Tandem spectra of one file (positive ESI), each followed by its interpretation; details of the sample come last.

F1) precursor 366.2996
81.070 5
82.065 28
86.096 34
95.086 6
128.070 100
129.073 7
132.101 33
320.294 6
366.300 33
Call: Probably FA 16:2 amide of leucine, C22H39NO3, as [M+H]+. Elutes at 745 s.

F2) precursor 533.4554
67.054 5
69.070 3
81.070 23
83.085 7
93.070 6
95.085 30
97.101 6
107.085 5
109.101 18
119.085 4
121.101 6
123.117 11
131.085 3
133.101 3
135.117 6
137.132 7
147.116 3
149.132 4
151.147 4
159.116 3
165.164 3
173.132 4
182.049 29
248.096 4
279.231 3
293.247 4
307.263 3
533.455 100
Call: Best ion formula, uncertain: C34H61O4+. Elutes at 750 s.

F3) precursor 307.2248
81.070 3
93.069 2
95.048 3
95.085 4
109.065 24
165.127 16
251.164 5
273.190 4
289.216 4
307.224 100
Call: Fragments with one fitting formula: 165.127 C11H17O+, 109.065 C7H9O+, 95.085 C7H11+, 93.069 C7H9+, 81.070 C6H9+. Elutes at 751 s.

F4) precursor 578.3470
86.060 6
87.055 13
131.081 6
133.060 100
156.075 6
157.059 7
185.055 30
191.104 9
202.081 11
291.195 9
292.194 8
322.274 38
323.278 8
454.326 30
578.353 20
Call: Fragments with one fitting formula: 87.055 C3H7N2O+, 86.060 C4H8NO+. Elutes at 751 s.

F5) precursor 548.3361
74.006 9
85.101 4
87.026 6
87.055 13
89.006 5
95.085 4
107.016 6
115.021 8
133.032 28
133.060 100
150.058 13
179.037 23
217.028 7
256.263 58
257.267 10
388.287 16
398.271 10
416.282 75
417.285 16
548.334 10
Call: Best ion formula, uncertain: C26H50N3O7S+. Elutes at 754 s.

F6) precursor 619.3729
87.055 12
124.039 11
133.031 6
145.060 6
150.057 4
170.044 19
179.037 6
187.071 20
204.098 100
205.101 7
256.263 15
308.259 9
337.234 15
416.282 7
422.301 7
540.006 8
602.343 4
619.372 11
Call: Fragments with one fitting formula: 124.039 C6H6NO2+, 87.055 C3H7N2O+. Elutes at 759 s.

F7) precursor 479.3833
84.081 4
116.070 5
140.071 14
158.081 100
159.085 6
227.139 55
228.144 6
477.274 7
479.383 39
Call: Best ion formula, uncertain: C28H51N2O4+. This scan alone may not settle the call. Elutes at 769 s.

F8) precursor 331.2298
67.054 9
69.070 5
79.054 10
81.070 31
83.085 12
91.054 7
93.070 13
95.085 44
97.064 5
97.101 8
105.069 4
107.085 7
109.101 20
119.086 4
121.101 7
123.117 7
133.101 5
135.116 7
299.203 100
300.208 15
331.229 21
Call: Mass differences fit CH4O to 299.203. Fragments with one fitting formula: 109.101 C8H13+, 95.085 C7H11+, 93.070 C7H9+, 83.085 C6H11+, 81.070 C6H9+. Ranked ion formulas (unconfirmed): C18H35O3S+, score 0.41. Elutes at 770 s.

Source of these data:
Source: Pseudoalteromonas
Acquired on: impact II
Study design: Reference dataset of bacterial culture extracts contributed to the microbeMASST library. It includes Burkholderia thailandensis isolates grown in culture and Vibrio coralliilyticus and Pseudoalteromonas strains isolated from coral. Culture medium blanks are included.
Material: bacterial culture from coral isolate
Extract: dried (lyophilized) material
MassIVE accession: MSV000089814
